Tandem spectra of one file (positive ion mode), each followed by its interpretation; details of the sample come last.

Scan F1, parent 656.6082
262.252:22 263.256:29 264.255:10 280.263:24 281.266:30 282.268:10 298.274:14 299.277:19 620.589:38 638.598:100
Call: Tentative composition C40H80NO5+. What was isolated is the M+2 isotope of that ion. RT = 23.5 min

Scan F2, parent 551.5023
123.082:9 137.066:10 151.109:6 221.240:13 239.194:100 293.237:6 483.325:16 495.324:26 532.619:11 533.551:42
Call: Ion formula C35H67O4+; adduct and structure open. This scan alone may not settle the call. RT = 23.5 min

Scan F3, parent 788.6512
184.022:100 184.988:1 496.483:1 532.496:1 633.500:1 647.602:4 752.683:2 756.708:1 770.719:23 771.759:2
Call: Tentative composition C45H91NO7P+. This scan alone may not settle the call. Some main peaks are unassigned, so the spectrum may be mixed. RT = 23.5 min

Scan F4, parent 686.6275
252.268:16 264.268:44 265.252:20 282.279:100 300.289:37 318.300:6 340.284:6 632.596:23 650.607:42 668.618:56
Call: Tentatively the lipid Cer 41:0;O5 (C41H83NO6, [M+H]+). RT = 23.5 min.
Peaks:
252.268 C17H34N+
264.268 C18H34N+
265.252 C18H33O+
282.279 C18H36NO+
300.289 C18H38NO2+
318.300 C18H40NO3+
340.284 C20H38NO3+
632.596 C41H78NO3+ loss of 3 H2O
650.607 C41H80NO4+ loss of 2 H2O
668.618 C41H82NO5+ loss of H2O

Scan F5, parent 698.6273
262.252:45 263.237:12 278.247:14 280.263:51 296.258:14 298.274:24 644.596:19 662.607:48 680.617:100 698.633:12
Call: Ion C42H84NO6+, likely [M+H]+ of C42H83NO6; structure open. Class: Sphingolipids. RT = 23.5 min.
Peaks:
262.252 C18H32N+
263.237 C18H31O+
278.247 C18H32NO+
280.263 C18H34NO+
296.258 C18H34NO2+
298.274 C18H36NO2+
644.596 C42H78NO3+ loss of 3 H2O
662.607 C42H80NO4+ loss of 2 H2O
680.617 C42H82NO5+ loss of H2O
698.633 C42H84NO6+ precursor

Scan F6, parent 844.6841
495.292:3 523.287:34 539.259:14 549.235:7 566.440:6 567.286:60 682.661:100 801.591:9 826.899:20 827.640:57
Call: Ion formula C48H94NO10+; adduct and structure open. This scan alone may not settle the call. Some main peaks are unassigned, so the spectrum may be mixed. RT = 23.6 min

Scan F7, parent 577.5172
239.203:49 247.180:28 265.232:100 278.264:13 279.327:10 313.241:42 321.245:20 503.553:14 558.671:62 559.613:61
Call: Ion formula C37H69O4+; adduct and structure open. This scan alone may not settle the call. RT = 23.6 min

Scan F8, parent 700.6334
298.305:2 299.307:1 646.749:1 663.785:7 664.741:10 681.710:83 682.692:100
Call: Ion formula C42H84NO6+; adduct and structure open. What was isolated is the M+2 isotope of that ion. RT = 23.6 min

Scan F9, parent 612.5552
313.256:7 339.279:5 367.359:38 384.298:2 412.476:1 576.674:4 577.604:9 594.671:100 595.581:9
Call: Reads as inorganic or metal-containing ion. This scan alone may not settle the call. RT = 23.6 min

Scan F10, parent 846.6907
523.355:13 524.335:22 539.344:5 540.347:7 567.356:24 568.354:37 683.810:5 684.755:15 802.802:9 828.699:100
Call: Tentative composition C48H97NO8P+. This scan alone may not settle the call. Some main peaks are unassigned, so the spectrum may be mixed. RT = 23.6 min

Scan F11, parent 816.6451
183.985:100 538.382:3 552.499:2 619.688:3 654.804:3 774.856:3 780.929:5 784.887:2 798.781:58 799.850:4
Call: Tentative composition C46H91NO8P+. Some main peaks are unassigned, so the spectrum may be mixed. RT = 23.6 min

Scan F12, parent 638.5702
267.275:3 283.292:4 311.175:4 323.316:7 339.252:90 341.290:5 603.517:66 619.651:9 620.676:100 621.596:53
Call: Tentative composition C39H76NO5+. This scan alone may not settle the call. RT = 23.7 min

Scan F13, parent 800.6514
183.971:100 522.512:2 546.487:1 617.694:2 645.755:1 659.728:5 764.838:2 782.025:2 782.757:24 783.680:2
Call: Tentative composition C46H91NO7P+. This scan alone may not settle the call. Some main peaks are unassigned, so the spectrum may be mixed. RT = 23.7 min

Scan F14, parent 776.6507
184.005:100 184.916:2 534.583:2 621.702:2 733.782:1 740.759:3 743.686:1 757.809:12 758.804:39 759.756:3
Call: Tentative composition C44H91NO7P+. This scan alone may not settle the call. Some main peaks are unassigned, so the spectrum may be mixed. RT = 23.7 min

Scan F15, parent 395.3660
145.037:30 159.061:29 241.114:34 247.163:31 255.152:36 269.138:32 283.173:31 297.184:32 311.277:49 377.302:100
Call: Tentative composition C29H47+. This scan alone may not settle the call. Some main peaks are unassigned, so the spectrum may be mixed. RT = 23.7 min

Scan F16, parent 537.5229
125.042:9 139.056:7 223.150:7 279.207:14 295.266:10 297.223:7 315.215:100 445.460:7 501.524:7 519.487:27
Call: Tentative composition C35H69O3+. This scan alone may not settle the call. RT = 23.7 min

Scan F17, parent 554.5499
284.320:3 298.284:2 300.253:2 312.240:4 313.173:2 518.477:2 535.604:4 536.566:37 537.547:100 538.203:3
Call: Tentative composition C35H72NO3+. RT = 23.7 min

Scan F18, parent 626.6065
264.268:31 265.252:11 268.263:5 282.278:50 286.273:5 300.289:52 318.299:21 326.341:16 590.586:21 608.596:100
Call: Tentatively the lipid Cer 39:0;O3 (C39H79NO4, [M+H]+). RT = 23.8 min.
Peaks:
264.268 C18H34N+
265.252 C18H33O+
268.263 C17H34NO+
282.278 C18H36NO+
286.273 C17H36NO2+
300.289 C18H38NO2+
318.299 C18H40NO3+
326.341 C21H44NO+
590.586 C39H76NO2+ loss of 2 H2O
608.596 C39H78NO3+ loss of H2O

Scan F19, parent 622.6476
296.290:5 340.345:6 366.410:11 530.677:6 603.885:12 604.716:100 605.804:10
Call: Tentative composition C41H84NO2+. RT = 23.8 min

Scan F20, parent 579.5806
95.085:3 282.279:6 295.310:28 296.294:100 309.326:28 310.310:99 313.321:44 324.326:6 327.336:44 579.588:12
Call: [M+H]+ of C37H74N2O2; probably N-[2-(heptadecanoylamino)ethyl]octadecanamide, CCCCCCCCCCCCCCCCCC(=O)NCCNC(=O)CCCCCCCCCCCCCCCC or a near isomer. Class: Fatty Acyls. RT = 23.8 min.
Ranked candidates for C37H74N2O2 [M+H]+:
N-[2-(heptadecanoylamino)ethyl]octadecanamide, CCCCCCCCCCCCCCCCCC(=O)NCCNC(=O)CCCCCCCCCCCCCCCC 0.74
not listed 0.26
Peaks:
282.279 C18H36NO+
295.310 C19H39N2+
296.294 C19H38NO+
309.326 C20H41N2+
310.310 C20H40NO+
313.321 C19H41N2O+
324.326 C21H42NO+
327.336 C20H43N2O+

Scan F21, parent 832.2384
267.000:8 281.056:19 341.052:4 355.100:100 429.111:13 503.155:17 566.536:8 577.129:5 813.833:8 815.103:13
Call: Reads as siloxane background ion. This scan alone may not settle the call. RT = 23.8 min

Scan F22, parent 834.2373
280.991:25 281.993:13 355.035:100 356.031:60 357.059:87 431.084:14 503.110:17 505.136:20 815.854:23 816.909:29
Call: Reads as siloxane background ion. This scan alone may not settle the call. RT = 23.8 min

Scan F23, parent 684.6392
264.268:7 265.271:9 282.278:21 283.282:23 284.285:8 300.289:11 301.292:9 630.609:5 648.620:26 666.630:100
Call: Ion formula C42H84NO5+; adduct and structure open. What was isolated is the M+2 isotope of that ion. RT = 23.8 min

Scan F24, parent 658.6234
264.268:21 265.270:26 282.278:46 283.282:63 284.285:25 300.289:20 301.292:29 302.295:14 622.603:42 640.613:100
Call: Ion formula C40H82NO5+; adduct and structure open. What was isolated is the M+2 isotope of that ion. RT = 23.9 min

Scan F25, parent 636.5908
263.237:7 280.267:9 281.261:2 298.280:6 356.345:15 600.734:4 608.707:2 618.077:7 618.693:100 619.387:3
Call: Tentative composition C40H78NO4+. Some main peaks are unassigned, so the spectrum may be mixed. RT = 24.0 min

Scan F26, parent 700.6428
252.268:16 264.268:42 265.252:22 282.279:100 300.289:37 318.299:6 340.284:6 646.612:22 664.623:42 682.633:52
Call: Ion C42H86NO6+, likely [M+H]+ of C42H85NO6; structure open. Class: Sphingolipids. RT = 24.0 min.
Peaks:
252.268 C17H34N+
264.268 C18H34N+
265.252 C18H33O+
282.279 C18H36NO+
300.289 C18H38NO2+
318.299 C18H40NO3+
340.284 C20H38NO3+
646.612 C42H80NO3+ loss of 3 H2O
664.623 C42H82NO4+ loss of 2 H2O
682.633 C42H84NO5+ loss of H2O

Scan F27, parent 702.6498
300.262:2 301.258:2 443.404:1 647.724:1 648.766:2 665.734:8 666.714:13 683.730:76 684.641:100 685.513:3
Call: Tentative composition C42H86NO6+. What was isolated is the M+2 isotope of that ion. RT = 24.0 min

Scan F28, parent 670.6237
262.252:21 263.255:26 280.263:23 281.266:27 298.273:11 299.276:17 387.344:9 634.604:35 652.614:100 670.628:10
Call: Mass differences fit H2O to 652.614, 2 H2O to 634.604. Ranked ion formulas (unconfirmed): C43H80N3O2+, score 0.19; C41H85NO3P+, score 0.17. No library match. RT = 24.0 min

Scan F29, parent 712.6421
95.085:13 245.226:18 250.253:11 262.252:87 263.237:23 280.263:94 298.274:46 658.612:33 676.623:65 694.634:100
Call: Tentatively the lipid Cer 43:1;O5 (C43H85NO6, [M+H]+). RT = 24.1 min.
Peaks:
95.085 C7H11+
245.226 C18H29+
250.253 C17H32N+
262.252 C18H32N+
263.237 C18H31O+
280.263 C18H34NO+
298.274 C18H36NO2+
658.612 C43H80NO3+ loss of 3 H2O
676.623 C43H82NO4+ loss of 2 H2O
694.634 C43H84NO5+ loss of H2O

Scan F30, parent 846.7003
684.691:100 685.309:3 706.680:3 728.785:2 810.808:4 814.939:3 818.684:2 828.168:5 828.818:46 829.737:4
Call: Tentative composition C48H96NO10+. This scan alone may not settle the call. RT = 24.1 min

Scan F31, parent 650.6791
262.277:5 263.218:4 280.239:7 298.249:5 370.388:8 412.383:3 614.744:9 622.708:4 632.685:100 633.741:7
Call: Tentative composition C43H88NO2+. This scan alone may not settle the call. RT = 24.1 min

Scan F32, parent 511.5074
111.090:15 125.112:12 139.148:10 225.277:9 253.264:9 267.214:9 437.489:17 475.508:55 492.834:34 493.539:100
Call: Tentative composition C33H67O3+. This scan alone may not settle the call. RT = 24.1 min

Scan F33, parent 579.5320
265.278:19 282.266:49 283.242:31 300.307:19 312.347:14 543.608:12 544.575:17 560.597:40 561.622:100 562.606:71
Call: Ion formula C37H71O4+; adduct and structure open. This scan alone may not settle the call. RT = 24.1 min

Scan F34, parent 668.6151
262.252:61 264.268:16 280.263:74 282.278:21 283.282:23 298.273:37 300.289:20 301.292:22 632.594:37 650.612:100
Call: Tentative composition C41H82NO5+. RT = 24.2 min.
Peaks:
262.252 C18H32N+
264.268 C18H34N+
280.263 C18H34NO+
282.278 C18H36NO+
298.273 C18H36NO2+
300.289 C18H38NO2+
632.594 C41H78NO3+ loss of 2 H2O

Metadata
Source given for the study: soil microbial community
Instrument: LTQ Orbitrap Velos Pro
Study design: Arid grassland soil was dried at 45 C for 7 days to simulate summer drought, then wet to 19% water content. The soil lipidome was profiled over the first 180 min after wet-up, compared with the dry soil at 0 min.
Sample metadata: treatment: rewetting with water to 19% gravimetric water; material: arid grassland soil; method: LC-MS/MS positive mode, reversed-phase lipidomics; time: 30 min after wet-up
Project: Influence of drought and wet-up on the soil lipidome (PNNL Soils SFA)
Tags: soil lipidomics, drought, wet-up
MassIVE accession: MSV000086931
